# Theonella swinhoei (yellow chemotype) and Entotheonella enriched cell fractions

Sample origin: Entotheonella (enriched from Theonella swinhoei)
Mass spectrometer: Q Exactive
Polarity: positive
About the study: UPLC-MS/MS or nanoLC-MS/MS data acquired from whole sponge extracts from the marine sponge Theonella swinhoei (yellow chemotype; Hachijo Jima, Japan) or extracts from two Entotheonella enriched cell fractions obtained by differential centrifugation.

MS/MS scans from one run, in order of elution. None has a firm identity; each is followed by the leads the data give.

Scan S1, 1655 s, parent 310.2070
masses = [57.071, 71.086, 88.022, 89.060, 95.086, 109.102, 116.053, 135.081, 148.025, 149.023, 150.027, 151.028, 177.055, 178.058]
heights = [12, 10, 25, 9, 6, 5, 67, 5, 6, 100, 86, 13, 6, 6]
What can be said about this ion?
Small ions: 95.086 C7H11+, 89.060 C4H9O2+, 71.086 C5H11+, 57.071 C4H9+.

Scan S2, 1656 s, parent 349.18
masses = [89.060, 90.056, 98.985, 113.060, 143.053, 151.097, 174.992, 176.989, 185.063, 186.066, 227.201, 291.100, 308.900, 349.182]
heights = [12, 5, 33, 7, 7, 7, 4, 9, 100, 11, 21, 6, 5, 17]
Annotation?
Small ions: 113.060 C6H9O2+, 90.056 C3H8NO2+, 89.060 C4H9O2+.

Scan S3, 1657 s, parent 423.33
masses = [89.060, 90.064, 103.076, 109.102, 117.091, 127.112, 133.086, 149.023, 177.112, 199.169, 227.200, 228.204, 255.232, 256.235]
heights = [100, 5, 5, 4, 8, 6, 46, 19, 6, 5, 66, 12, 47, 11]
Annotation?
Small ions: 117.091 C6H13O2+, 103.076 C5H11O2+, 89.060 C4H9O2+. Possible markers: 89.060 (polyethylene glycol unit).

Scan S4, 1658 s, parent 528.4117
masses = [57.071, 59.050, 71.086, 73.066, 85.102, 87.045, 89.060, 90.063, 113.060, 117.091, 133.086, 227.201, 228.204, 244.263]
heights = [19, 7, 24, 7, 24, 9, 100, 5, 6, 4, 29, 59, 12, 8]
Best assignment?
Small ions: 113.060 C6H9O2+, 89.060 C4H9O2+, 87.045 C4H7O2+, 85.102 C6H13+, 73.066 C4H9O+, 71.086 C5H11+, 59.050 C3H7O+. Possible markers: 89.060 (polyethylene glycol unit).

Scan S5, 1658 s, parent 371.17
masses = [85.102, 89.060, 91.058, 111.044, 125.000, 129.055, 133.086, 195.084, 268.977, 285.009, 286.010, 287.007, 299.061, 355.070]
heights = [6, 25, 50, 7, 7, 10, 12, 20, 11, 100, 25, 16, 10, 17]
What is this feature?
Small ions: 111.044 C6H7O2+, 89.060 C4H9O2+, 85.102 C6H13+. Possible markers: 89.060 (polyethylene glycol unit).

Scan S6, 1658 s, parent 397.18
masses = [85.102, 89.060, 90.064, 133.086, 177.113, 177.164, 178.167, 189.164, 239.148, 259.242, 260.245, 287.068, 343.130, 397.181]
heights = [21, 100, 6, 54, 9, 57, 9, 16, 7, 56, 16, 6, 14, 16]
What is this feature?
Small ions: 89.060 C4H9O2+, 85.102 C6H13+. Possible markers: 89.060 (polyethylene glycol unit).

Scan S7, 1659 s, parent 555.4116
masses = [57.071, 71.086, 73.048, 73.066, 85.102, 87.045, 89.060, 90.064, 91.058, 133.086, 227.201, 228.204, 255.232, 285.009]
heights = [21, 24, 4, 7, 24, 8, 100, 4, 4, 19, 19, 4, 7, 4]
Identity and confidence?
Small ions: 89.060 C4H9O2+, 87.045 C4H7O2+, 85.102 C6H13+, 73.066 C4H9O+, 71.086 C5H11+. Possible markers: 89.060 (polyethylene glycol unit).

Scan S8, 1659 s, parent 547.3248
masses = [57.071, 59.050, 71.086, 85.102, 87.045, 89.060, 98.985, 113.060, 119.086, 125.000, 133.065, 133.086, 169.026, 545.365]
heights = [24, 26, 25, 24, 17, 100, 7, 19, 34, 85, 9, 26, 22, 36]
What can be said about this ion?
Small ions: 119.086 C9H11+, 113.060 C6H9O2+, 89.060 C4H9O2+, 87.045 C4H7O2+, 85.102 C6H13+, 71.086 C5H11+, 59.050 C3H7O+. Possible markers: 89.060 (polyethylene glycol unit).

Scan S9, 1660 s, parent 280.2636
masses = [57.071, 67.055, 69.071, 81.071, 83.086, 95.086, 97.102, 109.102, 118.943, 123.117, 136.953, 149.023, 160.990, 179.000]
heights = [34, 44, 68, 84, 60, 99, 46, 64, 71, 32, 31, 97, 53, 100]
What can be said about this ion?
Small ions: 123.117 C9H15+, 109.102 C8H13+, 97.102 C7H13+, 95.086 C7H11+, 83.086 C6H11+, 81.071 C6H9+, 69.071 C5H9+, 67.055 C5H7+.

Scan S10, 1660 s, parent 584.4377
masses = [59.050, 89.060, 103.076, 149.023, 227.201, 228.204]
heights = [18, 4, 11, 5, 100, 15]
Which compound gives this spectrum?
Small ions: 103.076 C5H11O2+, 59.050 C3H7O+.

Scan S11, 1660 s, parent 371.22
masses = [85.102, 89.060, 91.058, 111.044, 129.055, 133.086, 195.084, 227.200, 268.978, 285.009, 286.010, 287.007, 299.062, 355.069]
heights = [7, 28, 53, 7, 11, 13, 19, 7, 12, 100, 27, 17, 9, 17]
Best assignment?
Small ions: 111.044 C6H7O2+, 89.060 C4H9O2+, 85.102 C6H13+. Possible markers: 89.060 (polyethylene glycol unit).

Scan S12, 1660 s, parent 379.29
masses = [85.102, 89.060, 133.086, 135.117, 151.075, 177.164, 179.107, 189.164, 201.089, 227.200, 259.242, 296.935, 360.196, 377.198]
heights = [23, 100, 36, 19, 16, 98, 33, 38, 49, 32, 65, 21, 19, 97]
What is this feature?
Small ions: 135.117 C10H15+, 89.060 C4H9O2+, 85.102 C6H13+. Possible markers: 89.060 (polyethylene glycol unit).

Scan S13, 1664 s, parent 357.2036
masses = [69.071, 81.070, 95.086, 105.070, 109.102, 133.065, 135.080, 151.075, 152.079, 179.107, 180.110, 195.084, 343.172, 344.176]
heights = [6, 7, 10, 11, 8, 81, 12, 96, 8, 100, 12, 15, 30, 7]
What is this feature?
Possibly a dimer of the ion at 179.107. Small ions: 109.102 C8H13+, 105.070 C8H9+, 95.086 C7H11+, 81.070 C6H9+, 69.071 C5H9+.

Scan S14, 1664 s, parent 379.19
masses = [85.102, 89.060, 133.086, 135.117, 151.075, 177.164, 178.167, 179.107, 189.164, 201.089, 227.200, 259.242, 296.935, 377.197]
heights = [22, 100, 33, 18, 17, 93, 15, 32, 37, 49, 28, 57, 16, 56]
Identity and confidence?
Small ions: 135.117 C10H15+, 89.060 C4H9O2+, 85.102 C6H13+. Possible markers: 89.060 (polyethylene glycol unit).

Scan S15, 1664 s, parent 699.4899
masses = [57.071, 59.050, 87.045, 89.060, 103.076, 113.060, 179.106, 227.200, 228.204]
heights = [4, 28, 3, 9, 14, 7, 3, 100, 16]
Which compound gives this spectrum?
Small ions: 113.060 C6H9O2+, 103.076 C5H11O2+, 89.060 C4H9O2+, 59.050 C3H7O+.

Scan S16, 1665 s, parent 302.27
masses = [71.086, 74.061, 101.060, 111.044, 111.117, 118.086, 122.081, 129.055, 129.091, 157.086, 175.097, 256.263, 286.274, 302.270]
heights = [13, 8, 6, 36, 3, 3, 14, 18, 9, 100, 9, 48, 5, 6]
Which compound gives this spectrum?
Small ions: 122.081 C4H12NO3+, 101.060 C5H9O2+, 74.061 C3H8NO+, 71.086 C5H11+.

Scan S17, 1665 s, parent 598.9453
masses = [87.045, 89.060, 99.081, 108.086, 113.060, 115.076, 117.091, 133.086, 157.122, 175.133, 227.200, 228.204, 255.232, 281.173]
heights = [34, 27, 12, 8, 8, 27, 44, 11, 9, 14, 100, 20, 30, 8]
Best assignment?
Small ions: 117.091 C6H13O2+, 115.076 C6H11O2+, 113.060 C6H9O2+, 99.081 C6H11O+, 89.060 C4H9O2+, 87.045 C4H7O2+. Possible markers: 89.060 (polyethylene glycol unit).

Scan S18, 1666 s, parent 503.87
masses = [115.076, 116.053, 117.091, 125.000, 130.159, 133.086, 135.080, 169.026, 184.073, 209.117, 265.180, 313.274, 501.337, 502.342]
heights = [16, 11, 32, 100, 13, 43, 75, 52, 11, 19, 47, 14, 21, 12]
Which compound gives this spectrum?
Small ions: 130.159 C8H20N+, 117.091 C6H13O2+, 115.076 C6H11O2+.

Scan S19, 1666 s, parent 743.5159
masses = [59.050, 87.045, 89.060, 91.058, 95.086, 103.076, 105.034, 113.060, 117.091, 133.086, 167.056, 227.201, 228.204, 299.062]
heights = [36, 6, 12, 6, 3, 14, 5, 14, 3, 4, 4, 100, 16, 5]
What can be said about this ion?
Small ions: 113.060 C6H9O2+, 103.076 C5H11O2+, 89.060 C4H9O2+, 87.045 C4H7O2+, 59.050 C3H7O+.

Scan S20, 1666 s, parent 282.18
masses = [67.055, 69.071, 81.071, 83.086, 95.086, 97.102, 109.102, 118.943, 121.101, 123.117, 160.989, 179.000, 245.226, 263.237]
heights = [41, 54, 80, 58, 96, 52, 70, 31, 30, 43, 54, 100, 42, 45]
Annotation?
Small ions: 123.117 C9H15+, 121.101 C9H13+, 109.102 C8H13+, 97.102 C7H13+, 95.086 C7H11+, 83.086 C6H11+, 81.071 C6H9+, 69.071 C5H9+, 67.055 C5H7+.

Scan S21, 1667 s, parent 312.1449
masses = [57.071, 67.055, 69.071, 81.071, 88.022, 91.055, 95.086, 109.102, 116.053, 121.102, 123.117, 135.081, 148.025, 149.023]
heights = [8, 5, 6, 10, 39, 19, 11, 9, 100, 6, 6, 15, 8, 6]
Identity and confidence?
Small ions: 123.117 C9H15+, 121.102 C9H13+, 109.102 C8H13+, 95.086 C7H11+, 91.055 C7H7+, 81.071 C6H9+, 69.071 C5H9+, 67.055 C5H7+. Possible markers: 91.055 (benzyl or tropylium).

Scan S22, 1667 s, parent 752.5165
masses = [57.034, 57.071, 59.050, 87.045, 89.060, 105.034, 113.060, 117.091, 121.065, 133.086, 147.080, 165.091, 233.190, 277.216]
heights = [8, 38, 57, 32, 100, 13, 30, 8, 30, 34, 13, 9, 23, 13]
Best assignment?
Small ions: 121.065 C8H9O+, 117.091 C6H13O2+, 113.060 C6H9O2+, 89.060 C4H9O2+, 87.045 C4H7O2+, 59.050 C3H7O+. Possible markers: 89.060 (polyethylene glycol unit).

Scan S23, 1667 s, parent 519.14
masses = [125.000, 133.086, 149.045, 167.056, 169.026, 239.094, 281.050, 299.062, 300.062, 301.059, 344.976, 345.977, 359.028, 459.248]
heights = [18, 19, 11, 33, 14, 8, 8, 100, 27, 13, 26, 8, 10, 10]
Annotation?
Likely siloxane background ion.

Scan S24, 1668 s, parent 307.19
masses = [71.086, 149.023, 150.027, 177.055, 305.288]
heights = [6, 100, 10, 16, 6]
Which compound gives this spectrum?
Small ions: 71.086 C5H11+.

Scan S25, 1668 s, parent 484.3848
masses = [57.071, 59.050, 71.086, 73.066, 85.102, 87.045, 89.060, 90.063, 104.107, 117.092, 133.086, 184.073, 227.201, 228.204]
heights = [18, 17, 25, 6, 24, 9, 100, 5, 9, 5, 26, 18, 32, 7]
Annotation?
Small ions: 117.092 C6H13O2+, 104.107 C5H14NO+, 89.060 C4H9O2+, 87.045 C4H7O2+, 85.102 C6H13+, 73.066 C4H9O+, 71.086 C5H11+. Possible markers: 89.060 (polyethylene glycol unit).

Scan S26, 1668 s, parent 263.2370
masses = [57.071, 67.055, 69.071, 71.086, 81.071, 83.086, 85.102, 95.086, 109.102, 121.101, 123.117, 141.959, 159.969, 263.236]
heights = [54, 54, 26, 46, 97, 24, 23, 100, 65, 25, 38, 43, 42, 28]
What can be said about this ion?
Small ions: 123.117 C9H15+, 121.101 C9H13+, 109.102 C8H13+, 95.086 C7H11+, 85.102 C6H13+, 83.086 C6H11+, 81.071 C6H9+, 71.086 C5H11+, 69.071 C5H9+, 67.055 C5H7+, 57.071 C4H9+.

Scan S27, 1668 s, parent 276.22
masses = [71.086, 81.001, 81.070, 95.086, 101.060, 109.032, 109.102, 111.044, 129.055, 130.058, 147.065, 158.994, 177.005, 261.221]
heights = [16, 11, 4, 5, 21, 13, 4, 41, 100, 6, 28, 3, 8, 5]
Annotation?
Small ions: 71.086 C5H11+.

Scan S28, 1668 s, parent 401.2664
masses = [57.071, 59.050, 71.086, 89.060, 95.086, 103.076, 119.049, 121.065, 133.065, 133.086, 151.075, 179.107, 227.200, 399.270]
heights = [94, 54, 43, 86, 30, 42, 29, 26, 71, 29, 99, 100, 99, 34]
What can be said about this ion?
Small ions: 121.065 C8H9O+, 103.076 C5H11O2+, 95.086 C7H11+, 89.060 C4H9O2+, 71.086 C5H11+, 59.050 C3H7O+, 57.071 C4H9+. Possible markers: 89.060 (polyethylene glycol unit).

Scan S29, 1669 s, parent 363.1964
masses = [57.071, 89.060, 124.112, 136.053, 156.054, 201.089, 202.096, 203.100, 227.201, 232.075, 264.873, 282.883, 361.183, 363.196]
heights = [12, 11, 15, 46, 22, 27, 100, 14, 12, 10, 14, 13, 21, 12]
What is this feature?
Small ions: 124.112 C8H14N+, 89.060 C4H9O2+.
